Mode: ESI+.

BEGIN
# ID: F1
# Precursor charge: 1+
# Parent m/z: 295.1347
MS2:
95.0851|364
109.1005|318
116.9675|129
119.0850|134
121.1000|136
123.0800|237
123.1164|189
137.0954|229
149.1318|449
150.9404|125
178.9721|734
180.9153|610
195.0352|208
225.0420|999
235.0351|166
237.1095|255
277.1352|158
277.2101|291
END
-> Low-mass fragments fit 149.1318 C11H17+, 123.1164 C9H15+, 123.0800 C8H11O+, 121.1000 C9H13+, 119.0850 C9H11+, 109.1005 C8H13+, 95.0851 C7H11+. It comes off at 81.3 min.

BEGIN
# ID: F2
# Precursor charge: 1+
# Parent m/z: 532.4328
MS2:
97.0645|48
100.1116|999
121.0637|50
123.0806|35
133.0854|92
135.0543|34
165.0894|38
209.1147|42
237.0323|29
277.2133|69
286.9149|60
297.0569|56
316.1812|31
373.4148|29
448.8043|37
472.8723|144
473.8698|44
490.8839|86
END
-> Best ion formula, uncertain: C33H58NO4+. This scan alone may not settle the call. It comes off at 80.5 min.

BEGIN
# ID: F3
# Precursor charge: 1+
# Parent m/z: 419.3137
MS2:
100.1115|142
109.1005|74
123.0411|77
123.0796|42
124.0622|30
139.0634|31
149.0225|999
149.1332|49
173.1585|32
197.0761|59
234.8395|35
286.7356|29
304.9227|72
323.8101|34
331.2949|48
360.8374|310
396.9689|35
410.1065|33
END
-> Fragments: 149.0225 C8H5O3+, 123.0796 C8H11O+, 109.1005 C8H13+. Tentatively Diisononyl phthalate, CC(C)CCCCCCOC(=O)c1ccccc1C(=O)OCCCCCCC(C)C or a related isomer (C26H42O4, [M+H]+). It comes off at 80.5 min.
Structure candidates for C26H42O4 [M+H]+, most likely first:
  Diisononyl phthalate, CC(C)CCCCCCOC(=O)c1ccccc1C(=O)OCCCCCCC(C)C 49%
  something else 51%

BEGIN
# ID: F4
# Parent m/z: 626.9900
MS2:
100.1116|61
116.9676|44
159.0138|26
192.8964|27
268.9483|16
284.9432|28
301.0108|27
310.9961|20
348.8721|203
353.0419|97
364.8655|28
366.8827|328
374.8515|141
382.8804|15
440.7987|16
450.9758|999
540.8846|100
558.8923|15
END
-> Reads as inorganic or metal-containing ion. It comes off at 80.7 min.

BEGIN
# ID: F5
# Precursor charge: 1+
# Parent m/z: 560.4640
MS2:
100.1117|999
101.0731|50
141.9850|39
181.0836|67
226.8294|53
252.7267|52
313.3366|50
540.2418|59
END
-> Best ion formula, uncertain: C35H62NO4+. It comes off at 81.4 min.

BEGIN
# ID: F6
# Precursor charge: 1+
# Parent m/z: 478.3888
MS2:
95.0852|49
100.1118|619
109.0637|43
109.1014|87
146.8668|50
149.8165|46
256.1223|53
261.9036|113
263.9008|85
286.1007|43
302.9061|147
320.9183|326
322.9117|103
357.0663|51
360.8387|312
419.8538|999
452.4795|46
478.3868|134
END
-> Low-mass fragments fit 109.1014 C8H13+, 100.1118 C6H14N+. It comes off at 80.6 min.

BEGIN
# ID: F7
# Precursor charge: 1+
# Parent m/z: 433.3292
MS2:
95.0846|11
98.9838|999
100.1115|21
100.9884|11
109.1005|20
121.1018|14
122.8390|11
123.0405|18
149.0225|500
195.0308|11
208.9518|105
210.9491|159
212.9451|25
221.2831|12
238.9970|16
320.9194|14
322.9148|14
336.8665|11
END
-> Best ion formula, uncertain: C27H45O4+. Much of the strong signal is not assigned to this ion. It comes off at 81.4 min.

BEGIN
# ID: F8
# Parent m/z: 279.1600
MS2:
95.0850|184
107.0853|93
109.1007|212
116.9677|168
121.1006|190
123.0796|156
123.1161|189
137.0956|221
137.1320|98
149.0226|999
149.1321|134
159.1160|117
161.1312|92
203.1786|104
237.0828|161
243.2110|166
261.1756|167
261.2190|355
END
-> Low-mass fragments fit 159.1160 C12H15+, 149.1321 C11H17+, 137.1320 C10H17+, 137.0956 C9H13O+, 123.1161 C9H15+, 121.1006 C9H13+, 109.1007 C8H13+, 95.0850 C7H11+. It comes off at 81.0 min.

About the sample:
Organism: Mus musculus
MS platform: LTQ Orbitrap Velos
Study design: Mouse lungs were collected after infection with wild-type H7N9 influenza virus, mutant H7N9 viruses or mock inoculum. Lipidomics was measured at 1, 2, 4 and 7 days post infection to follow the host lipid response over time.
Sample: material: lung; method: lipidomics LC-MS/MS positive mode, LTQ Orbitrap Velos; time: 1 days
Dataset: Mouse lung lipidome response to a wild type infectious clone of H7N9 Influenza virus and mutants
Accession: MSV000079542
